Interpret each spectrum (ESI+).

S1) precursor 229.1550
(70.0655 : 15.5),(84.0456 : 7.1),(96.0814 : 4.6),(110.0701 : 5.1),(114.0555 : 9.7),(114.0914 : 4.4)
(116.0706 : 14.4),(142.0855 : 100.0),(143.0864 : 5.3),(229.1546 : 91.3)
Composition C11H21N2O3+; not identified further. RT = 26 s

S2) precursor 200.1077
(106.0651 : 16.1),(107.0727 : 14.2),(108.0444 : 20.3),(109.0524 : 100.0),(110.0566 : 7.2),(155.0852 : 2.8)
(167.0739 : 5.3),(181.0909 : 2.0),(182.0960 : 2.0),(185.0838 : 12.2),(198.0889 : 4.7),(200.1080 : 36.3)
Tentatively 3-(4-methylanilino)phenol, Cc1ccc(Nc2cccc(O)c2)cc1 or a related isomer (C13H13NO, [M+H]+). (p = 0.50). RT = 336 s.
Annotated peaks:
  200.1080: precursor
  185.0838: C12H11NO+•
  109.0524: C6H7NO+•
  108.0444: C6H6NO+ loss of C7H8
  107.0727: C7H9N+•
  106.0651: C7H8N+ loss of C6H6O

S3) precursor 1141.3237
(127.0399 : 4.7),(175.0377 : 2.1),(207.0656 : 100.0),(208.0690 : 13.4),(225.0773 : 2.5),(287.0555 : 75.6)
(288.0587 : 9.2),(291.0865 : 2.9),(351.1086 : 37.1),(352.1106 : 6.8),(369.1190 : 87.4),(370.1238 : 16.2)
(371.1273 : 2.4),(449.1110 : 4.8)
Tentatively COc1cc(C=CC(=O)OC2C(OC3C(Oc4c(-c5ccc(O)cc5)oc5cc(OC6OC(CO)C(OC7OC(CO)C(O)C(O)C7O)C(O)C6O)cc(O)c5c4=O)OC(CO)C(O)C3O)OC(CO)C(O)C2O)cc(OC)c1O or a related isomer (C50H60O30, [M+H]+). (p = 0.50). RT = 198 s.
Annotated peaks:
  369.1190: C17H21O9+
  351.1086: C17H19O8+
  287.0555: C15H11O6+
  207.0656: C11H11O4+
  127.0399: C6H7O3+

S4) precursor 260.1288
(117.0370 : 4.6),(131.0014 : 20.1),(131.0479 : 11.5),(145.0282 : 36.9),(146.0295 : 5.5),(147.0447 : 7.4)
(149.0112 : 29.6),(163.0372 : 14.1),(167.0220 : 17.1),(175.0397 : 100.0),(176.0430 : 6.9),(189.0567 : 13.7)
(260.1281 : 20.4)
Likely Ilepcimide, O=C(C=Cc1ccc2c(c1)OCO2)N1CCCCC1 (C15H17NO3, [M+H]+). (p = 0.90). RT = 331 s.
Possible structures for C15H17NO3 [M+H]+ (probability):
  0.90 Ilepcimide, O=C(C=Cc1ccc2c(c1)OCO2)N1CCCCC1
  0.10 something else
Annotated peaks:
  260.1281: precursor
  175.0397: C10H7O3+ from *C(=O)C=Cc1ccc2c(c1)OCO2
  147.0447: C9H7O2+ coumaroyl acylium
  145.0282: C9H5O2+

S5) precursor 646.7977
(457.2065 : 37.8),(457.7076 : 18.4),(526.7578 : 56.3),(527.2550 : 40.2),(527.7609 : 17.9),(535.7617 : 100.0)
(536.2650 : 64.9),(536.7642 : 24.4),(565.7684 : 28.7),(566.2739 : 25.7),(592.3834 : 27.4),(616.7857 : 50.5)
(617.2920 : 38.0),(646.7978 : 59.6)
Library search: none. No confident formula. Losses from the precursor: CH2O to 616.7857. RT = 243 s

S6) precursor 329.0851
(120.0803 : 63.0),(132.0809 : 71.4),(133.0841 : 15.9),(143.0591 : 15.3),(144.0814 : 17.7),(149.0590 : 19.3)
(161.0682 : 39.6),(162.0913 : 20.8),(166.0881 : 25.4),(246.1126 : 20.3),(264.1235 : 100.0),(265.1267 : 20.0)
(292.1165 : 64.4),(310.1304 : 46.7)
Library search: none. No confident formula. RT = 28 s

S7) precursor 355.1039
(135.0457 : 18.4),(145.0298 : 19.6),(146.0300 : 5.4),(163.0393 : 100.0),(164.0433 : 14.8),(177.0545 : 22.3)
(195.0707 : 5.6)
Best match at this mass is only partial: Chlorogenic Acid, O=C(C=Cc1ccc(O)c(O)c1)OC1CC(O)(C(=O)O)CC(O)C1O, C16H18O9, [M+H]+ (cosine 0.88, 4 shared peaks). No confident formula. RT = 119 s

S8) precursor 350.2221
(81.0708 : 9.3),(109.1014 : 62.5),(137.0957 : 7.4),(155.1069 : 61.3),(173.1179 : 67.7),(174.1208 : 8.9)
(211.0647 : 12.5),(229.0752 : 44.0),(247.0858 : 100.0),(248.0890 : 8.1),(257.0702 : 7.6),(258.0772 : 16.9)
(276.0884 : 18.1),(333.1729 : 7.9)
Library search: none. No confident formula. Low-mass fragments fit 173.1179 C9H17O3+, 155.1069 C9H15O2+, 109.1014 C8H13+. RT = 333 s

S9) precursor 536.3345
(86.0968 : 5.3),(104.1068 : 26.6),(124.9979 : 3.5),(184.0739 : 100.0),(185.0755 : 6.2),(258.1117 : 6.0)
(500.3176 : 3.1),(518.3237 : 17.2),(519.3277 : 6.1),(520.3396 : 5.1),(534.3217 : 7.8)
Ion C26H51NO8P+, likely [M+H]+ of C26H50NO8P; structure open. Likely class: Glycerophospholipids. (p = 0.79). RT = 351 s.
Annotated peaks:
  518.3237: C26H49NO7P+ loss of H2O
  184.0739: C5H15NO4P+
  104.1068: C5H14NO+
  86.0968: C5H12N+

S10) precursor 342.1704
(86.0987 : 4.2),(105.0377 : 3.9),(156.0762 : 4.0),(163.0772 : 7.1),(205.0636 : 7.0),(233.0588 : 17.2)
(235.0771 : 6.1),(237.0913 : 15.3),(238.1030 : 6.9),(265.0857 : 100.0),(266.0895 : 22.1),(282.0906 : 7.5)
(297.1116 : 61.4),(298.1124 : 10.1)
Ion C20H24NO4+, likely [M]+ of C20H24NO4; structure open. A better scan would help confirm this. (p = 0.80). RT = 211 s.
Annotated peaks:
  297.1116: C18H17O4+ loss of C2H7N
  265.0857: C17H13O3+ loss of C3H11NO
  237.0913: C16H13O2+

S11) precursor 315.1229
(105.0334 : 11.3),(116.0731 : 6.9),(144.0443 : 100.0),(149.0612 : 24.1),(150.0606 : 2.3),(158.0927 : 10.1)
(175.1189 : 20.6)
Composition C18H19O5+; not identified further. A better scan would help confirm this. Some main peaks are unassigned, so the spectrum may be mixed. RT = 134 s

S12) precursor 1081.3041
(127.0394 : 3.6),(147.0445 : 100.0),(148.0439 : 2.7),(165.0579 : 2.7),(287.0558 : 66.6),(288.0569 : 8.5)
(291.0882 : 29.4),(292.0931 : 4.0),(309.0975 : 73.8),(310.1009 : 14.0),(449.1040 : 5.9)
Tentatively O=C(C=Cc1ccc(O)cc1)OCC1OC(OC2C(OC3C(Oc4c(-c5ccc(O)cc5)oc5cc(OC6OC(CO)C(O)C(O)C6O)cc(O)c5c4=O)OC(CO)C(O)C3O)OC(CO)C(O)C2O)C(O)C(O)C1O or a related isomer (C48H56O28, [M+H]+). Likely class: Flavonoids. (p = 0.52). RT = 203 s.
Possible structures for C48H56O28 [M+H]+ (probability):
  0.14 O=C(C=Cc1ccc(O)cc1)OCC1OC(OC2C(OC3C(Oc4c(-c5ccc(O)cc5)oc5cc(OC6OC(CO)C(O)C(O)C6O)cc(O)c5c4=O)OC(CO)C(O)C3O)OC(CO)C(O)C2O)C(O)C(O)C1O
  0.03 O=C(C=Cc1ccc(O)cc1)OC1C(Oc2cc(O)c3c(=O)c(OC4OC(CO)C(O)C(O)C4OC4OC(CO)C(O)C(O)C4O)c(-c4ccc(O)cc4)oc3c2)OC(CO)C(O)C1OC1OC(CO)C(O)C(O)C1O (in silico)
  0.83 something else
Annotated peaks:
  449.1040: C28H17O6+
  309.0975: C15H17O7+
  287.0558: C15H11O6+
  147.0445: C9H7O2+

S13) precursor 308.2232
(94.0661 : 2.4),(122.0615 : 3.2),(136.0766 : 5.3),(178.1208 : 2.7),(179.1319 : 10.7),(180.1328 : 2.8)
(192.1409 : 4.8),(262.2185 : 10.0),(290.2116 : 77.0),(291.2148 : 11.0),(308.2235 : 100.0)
Ion C18H30NO3+, likely [M+H]+ of C18H29NO3; structure open. A better scan would help confirm this. (p = 0.91). RT = 284 s.
Annotated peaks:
  308.2235: precursor
  290.2116: C18H28NO2+ loss of H2O
  136.0766: C8H10NO+

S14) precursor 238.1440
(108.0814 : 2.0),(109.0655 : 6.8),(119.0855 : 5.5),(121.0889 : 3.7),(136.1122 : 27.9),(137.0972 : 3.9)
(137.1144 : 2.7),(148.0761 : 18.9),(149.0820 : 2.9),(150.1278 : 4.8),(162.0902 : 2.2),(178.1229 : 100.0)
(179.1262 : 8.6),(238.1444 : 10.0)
Ion C13H20NO3+, likely [M+H]+ of C13H19NO3; structure open. (p = 0.89). RT = 325 s.
Annotated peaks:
  238.1444: precursor
  178.1229: C11H16NO+ loss of C2H4O2
  150.1278: C10H16N+ loss of C3H4O3
  148.0761: C9H10NO+ loss of C4H10O2
  136.1122: C9H14N+
  119.0855: C9H11+
  109.0655: C7H9O+

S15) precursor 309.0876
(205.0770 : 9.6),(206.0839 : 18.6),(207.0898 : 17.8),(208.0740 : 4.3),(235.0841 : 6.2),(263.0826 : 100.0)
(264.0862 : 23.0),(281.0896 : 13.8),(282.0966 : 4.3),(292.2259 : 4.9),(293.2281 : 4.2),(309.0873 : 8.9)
Likely Flazin, O=C(O)c1cc2c([nH]c3ccccc32)c(-c2ccc(CO)o2)n1 (C17H12N2O4, [M+H]+). Likely class: Harmala alkaloids. (p = 0.80). RT = 274 s.
Possible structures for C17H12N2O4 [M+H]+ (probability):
  0.80 Flazin, O=C(O)c1cc2c([nH]c3ccccc32)c(-c2ccc(CO)o2)n1
  0.20 something else
Annotated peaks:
  309.0873: precursor
  263.0826: C16H11N2O2+ loss of CH2O2
  206.0839: C14H10N2+•
  205.0770: C14H9N2+

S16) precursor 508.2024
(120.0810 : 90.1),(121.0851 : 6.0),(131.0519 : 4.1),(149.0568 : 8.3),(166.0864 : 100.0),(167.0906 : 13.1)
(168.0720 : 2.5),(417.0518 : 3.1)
Best ion formula, uncertain: C21H34NO13+. Another ion of the same compound would help confirm this. (p = 0.55). RT = 32 s.
Annotated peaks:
  166.0864: C9H12NO2+
  120.0810: C8H10N+

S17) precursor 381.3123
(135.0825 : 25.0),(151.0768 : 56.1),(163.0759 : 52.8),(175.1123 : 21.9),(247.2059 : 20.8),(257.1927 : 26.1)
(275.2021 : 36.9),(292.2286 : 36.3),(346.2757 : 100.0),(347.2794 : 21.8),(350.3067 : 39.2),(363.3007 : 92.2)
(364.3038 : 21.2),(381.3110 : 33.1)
Best ion formula, uncertain: C22H41N2O3+. (p = 0.55). RT = 341 s.
Annotated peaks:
  381.3110: precursor
  363.3007: C22H39N2O2+ loss of H2O
  346.2757: C22H36NO2+ loss of H2O + NH3
  292.2286: C18H30NO2+ loss of C4H11NO
  247.2059: C17H27O+
  175.1123: C12H15O+
  163.0759: C10H11O2+

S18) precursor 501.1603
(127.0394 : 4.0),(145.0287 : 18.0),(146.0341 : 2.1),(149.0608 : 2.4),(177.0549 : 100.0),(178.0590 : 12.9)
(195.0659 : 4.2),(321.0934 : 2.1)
Ion C22H29O13+, likely [M+H-H2O]+ of C22H30O14; structure open. Likely class: Cinnamic acids and derivatives. (p = 0.88). RT = 256 s.
Possible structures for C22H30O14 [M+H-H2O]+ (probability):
  0.08 Sibiricose A5, COc1cc(C=CC(=O)OC2C(O)C(CO)OC2(CO)OC2OC(CO)C(O)C(O)C2O)ccc1O
  0.06 Arillatose B, COc1cc(C=CC(=O)OCC2OC(OC3(CO)OC(CO)C(O)C3O)C(O)C(O)C2O)ccc1O
  0.86 something else
Annotated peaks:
  195.0659: C10H11O4+
  177.0549: C10H9O3+
  145.0287: C9H5O2+

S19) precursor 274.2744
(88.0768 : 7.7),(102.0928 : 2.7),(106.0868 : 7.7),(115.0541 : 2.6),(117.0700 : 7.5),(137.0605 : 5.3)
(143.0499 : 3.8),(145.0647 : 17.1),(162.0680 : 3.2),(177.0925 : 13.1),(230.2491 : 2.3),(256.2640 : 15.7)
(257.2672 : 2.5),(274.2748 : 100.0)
Composition C16H36NO2+; not identified further. RT = 346 s

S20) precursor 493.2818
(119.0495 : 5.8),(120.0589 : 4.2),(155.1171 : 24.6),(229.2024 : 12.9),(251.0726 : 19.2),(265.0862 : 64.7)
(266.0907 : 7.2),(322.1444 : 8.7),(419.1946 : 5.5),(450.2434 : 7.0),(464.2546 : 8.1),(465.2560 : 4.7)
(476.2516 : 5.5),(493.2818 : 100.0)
Tentatively O=C1C2c3cc(ccc3OC2c2ccc(O)cc2)C2CC(O)=NCCCN1CCCCNCCCN2 or a related isomer (C28H36N4O4, [M+H]+). (p = 0.52). RT = 209 s.
Possible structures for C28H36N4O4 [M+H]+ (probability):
  0.35 O=C1C2c3cc(ccc3OC2c2ccc(O)cc2)C2CC(O)=NCCCN1CCCCNCCCN2
  0.12 O=C1CC2NCCCNCCCCN(CCCN1)C(=O)C=Cc1ccc(O)c(c1)Oc1ccc2cc1
  0.11 O=C1CC2NCCCNCCCCN(CCCN1)C(=O)C1c3c(cccc32)OC1c1ccc(O)cc1
  0.06 O=C1CC2NCCCCNCCCN(CCCN1)C(=O)C1c3cc2ccc3OC1c1ccc(O)cc1
  0.36 something else
Annotated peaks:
  493.2818: precursor
  464.2546: C27H34N3O4+ loss of CH3N
  322.1444: C20H20NO3+
  265.0862: C17H13O3+
  229.2024: C11H25N4O+
  119.0495: C8H7O+

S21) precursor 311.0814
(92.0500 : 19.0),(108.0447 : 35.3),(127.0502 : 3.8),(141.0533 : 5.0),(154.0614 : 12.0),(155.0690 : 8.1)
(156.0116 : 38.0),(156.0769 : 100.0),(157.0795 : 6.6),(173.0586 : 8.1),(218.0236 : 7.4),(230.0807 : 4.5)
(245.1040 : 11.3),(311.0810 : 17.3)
Likely Sulfadimethoxine, COc1cc(NS(=O)(=O)c2ccc(N)cc2)nc(OC)n1 (C12H14N4O4S, [M+H]+). Likely class: Benzene and substituted derivatives. (p = 0.79). RT = 263 s.
Possible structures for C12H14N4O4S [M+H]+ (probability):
  0.79 Sulfadimethoxine, COc1cc(NS(=O)(=O)c2ccc(N)cc2)nc(OC)n1
  0.09 sulphamoprine, COc1cc(OC)nc(NS(=O)(=O)c2ccc(N)cc2)n1
  0.05 Sulfadoxine, COc1ncnc(NS(=O)(=O)c2ccc(N)cc2)c1OC
  0.07 something else
Annotated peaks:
  311.0810: precursor
  245.1040: C12H13N4O2+ loss of H2O2S
  218.0236: C6H8N3O4S+ from *S(=O)(=O)Nc1cc(OC)nc(OC)n1
  156.0769: C6H10N3O2+ from *Nc1cc(OC)nc(OC)n1
  156.0116: C6H6NO2S+ from *S(=O)(=O)c1ccc(N)cc1
  154.0614: C6H8N3O2+ from *Nc1cc(OC)nc(OC)n1
  108.0447: C6H6NO+
  92.0500: C6H6N+ from *c1ccc(N)cc1

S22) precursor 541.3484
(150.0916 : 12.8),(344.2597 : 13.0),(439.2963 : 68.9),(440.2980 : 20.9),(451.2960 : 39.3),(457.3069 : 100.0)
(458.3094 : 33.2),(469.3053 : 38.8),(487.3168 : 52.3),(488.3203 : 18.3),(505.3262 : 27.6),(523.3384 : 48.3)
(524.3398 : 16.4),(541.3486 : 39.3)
Ion C28H49N2O8+, likely [M+H]+ of C28H48N2O8; structure open. (p = 0.75). RT = 315 s.
Annotated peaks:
  541.3486: precursor
  523.3384: C28H47N2O7+ loss of H2O
  505.3262: C28H45N2O6+ loss of 2 H2O
  487.3168: C28H43N2O5+ loss of 3 H2O
  469.3053: C28H41N2O4+ loss of H8O4
  457.3069: C27H41N2O4+ loss of CH8O4
  451.2960: C28H39N2O3+ loss of H10O5
  439.2963: C27H39N2O3+
  344.2597: C22H34NO2+
  150.0916: C9H12NO+

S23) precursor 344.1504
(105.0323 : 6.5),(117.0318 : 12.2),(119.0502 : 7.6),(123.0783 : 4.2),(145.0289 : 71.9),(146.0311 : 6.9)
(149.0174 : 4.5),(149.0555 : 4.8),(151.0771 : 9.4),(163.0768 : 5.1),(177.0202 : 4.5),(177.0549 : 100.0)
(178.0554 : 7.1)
Best ion formula, uncertain: C19H22NO5+. A better scan would help confirm this. (p = 0.77). RT = 272 s.
Annotated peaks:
  177.0549: C10H9O3+
  145.0289: C9H5O2+
  119.0502: C8H7O+

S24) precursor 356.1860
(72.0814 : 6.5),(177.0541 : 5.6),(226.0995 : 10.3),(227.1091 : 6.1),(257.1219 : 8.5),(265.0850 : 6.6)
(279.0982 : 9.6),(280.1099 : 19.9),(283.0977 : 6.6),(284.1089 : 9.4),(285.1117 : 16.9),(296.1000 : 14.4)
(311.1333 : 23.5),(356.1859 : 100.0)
Composition C21H26NO4+; not identified further. A better scan would help confirm this. RT = 202 s

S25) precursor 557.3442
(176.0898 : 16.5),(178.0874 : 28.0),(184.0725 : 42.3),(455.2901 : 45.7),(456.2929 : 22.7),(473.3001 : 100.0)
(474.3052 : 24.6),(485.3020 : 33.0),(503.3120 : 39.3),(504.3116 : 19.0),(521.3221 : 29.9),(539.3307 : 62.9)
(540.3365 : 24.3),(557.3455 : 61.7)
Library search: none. No confident formula. Losses from the precursor: 2 H2O to 521.3221, 3 H2O to 503.3120. RT = 311 s

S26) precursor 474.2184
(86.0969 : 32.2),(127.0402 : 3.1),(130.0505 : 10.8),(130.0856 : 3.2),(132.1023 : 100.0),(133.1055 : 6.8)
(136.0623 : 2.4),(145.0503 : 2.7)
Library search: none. No confident formula. Low-mass fragments fit 132.1023 C6H14NO2+, 130.0505 C5H8NO3+, 86.0969 C5H12N+. RT = 21 s

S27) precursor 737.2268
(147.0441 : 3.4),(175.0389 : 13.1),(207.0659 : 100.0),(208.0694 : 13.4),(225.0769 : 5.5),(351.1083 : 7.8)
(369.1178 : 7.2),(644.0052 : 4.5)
Ion C34H41O18+, likely [M+H-H2O]+ of C34H42O19; structure open. Likely class: Cinnamic acids and derivatives. (p = 0.95). RT = 276 s.
Possible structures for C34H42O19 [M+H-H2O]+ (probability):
  0.06 1,2-Disinapoylgentiobiose, COc1cc(C=CC(=O)OC2OC(COC3OC(CO)C(O)C(O)C3O)C(O)C(O)C2OC(=O)C=Cc2cc(OC)c(O)c(OC)c2)cc(OC)c1O
  0.06 3',6-Disinapoylsucrose, COc1cc(C=CC(=O)OCC2OC(OC3(CO)OC(CO)C(O)C3OC(=O)C=Cc3cc(OC)c(O)c(OC)c3)C(O)C(O)C2O)cc(OC)c1O
  0.03 COc1cc(C=CC(=O)OCC2OC(CO)(OC3OC(CO)C(O)C(OC(=O)C=Cc4cc(OC)c(O)c(OC)c4)C3O)C(O)C2O)cc(OC)c1O
  0.85 something else
Annotated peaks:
  369.1178: C17H21O9+
  351.1083: C17H19O8+
  225.0769: C11H13O5+
  207.0659: C11H11O4+
  175.0389: C10H7O3+

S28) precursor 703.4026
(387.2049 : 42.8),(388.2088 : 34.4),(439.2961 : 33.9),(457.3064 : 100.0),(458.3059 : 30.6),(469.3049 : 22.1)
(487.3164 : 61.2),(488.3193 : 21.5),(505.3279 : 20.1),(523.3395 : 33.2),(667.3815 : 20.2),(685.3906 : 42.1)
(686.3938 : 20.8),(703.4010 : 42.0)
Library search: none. No confident formula. Losses from the precursor: H2O to 685.3906, 2 H2O to 667.3815, C6H12O6 to 523.3395. RT = 310 s

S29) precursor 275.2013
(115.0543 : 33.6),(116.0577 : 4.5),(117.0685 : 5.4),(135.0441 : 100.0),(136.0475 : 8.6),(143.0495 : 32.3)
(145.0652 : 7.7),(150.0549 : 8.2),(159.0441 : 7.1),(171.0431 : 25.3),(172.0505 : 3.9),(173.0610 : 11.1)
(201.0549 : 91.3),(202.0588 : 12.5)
Composition C18H27O2+; not identified further. A better scan would help confirm this. (p = 0.95). RT = 352 s.
Annotated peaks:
  145.0652: C10H9O+
  143.0495: C10H7O+
  135.0441: C8H7O2+
  115.0543: C9H7+

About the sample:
Source given for the study: food metagenome
Instrument: maXis
Method: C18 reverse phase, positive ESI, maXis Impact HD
Extract: ethanol-water
Material: food
Dataset: GFOP - Food - Plate1-26;28
